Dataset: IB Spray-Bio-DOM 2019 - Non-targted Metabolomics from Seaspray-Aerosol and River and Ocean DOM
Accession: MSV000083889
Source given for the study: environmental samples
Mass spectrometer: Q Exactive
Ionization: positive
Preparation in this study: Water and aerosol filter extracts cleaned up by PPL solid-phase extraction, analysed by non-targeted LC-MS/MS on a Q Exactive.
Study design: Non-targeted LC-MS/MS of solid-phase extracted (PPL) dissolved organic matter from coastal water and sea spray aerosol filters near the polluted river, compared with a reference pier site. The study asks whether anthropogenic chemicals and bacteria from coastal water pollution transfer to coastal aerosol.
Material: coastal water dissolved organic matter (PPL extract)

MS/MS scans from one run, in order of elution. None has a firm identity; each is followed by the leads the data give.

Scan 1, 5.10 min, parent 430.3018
87.044 [3] 89.060 [9][C4H9O2+] 103.076 [100][C5H11O2+] 117.055 [13][C5H9O3+] 133.086 [7][C6H13O3+]
147.102 [34][C7H15O3+] 255.113 [9] 273.124 [57]
Call: Ion C19H44NO9+, likely [M+NH4]+ of C19H40O9; structure open. Estimated probability 0.87.
Structure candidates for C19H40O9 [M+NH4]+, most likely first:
CCOCCOCCOCCOCCOCCOCCOCCOCCOC (in silico) (6%)
COCCOCCOCCOCCOCCOCCOCC(C)OCC(C)O (in silico) (4%)
other (90%)

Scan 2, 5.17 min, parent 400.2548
75.044 [20][C3H7O2+] 89.060 [47][C4H9O2+] 99.081 [8][C6H11O+] 101.060 [9][C5H9O2+] 103.075 [41][C5H11O2+]
113.060 [10][C6H9O2+] 115.076 [22][C6H11O2+] 117.055 [100][C5H9O3+] 117.091 [14][C6H13O2+] 131.070 [12][C6H11O3+]
133.086 [53][C6H13O3+] 145.086 [9][C7H13O3+] 147.102 [29][C7H15O3+] 161.081 [12][C7H13O4+] 173.118 [16][C9H17O3+]
191.128 [20][C9H19O4+] 249.170 [8][C12H25O5+ (C5H13NO4 lost)] 383.265 [25]
Call: Ion C17H38NO9+, likely [M+NH4]+ of C17H34O9; structure open. Class: Carboxylic acids and derivatives. This scan alone may not settle the call. Estimated probability 0.85.
Structure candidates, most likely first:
COCCOCCOCCOCCOCCOCCOCCC(=O)OC as [M+NH4]+ (14%)
CCOCCOCCOCCOCCOCCOCCOCC(=O)OC as [M+NH4]+ (5%)
COCCOCCOCCOCCOCCOCCOCCOCCON as [M+H]+ (4%)
other (77%)

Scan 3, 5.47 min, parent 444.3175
87.044 [8][C4H7O2+] 89.060 [100][C4H9O2+] 101.060 [6][C5H9O2+] 103.076 [14][C5H11O2+] 115.075 [4]
117.055 [52][C5H9O3+] 117.091 [12][C6H13O2+] 131.070 [4][C6H11O3+] 133.086 [43][C6H13O3+] 147.102 [11][C7H15O3+]
161.081 [5][C7H13O4+] 175.133 [4][C9H19O3+] 177.113 [31][C8H17O4+] 191.128 [5][C9H19O4+] 195.123 [7][C8H19O5+]
235.155 [6][C11H23O5+] 253.165 [5][C11H25O6+ (C9H21NO3 lost)] 427.293 [6]
Call: [M+NH4]+ of C20H42O9; a weak lead is OCCOCCOCCOCCCCOCCCCOCCOCCOCCO or something close to it. Class: Organooxygen compounds. Estimated probability 0.51.
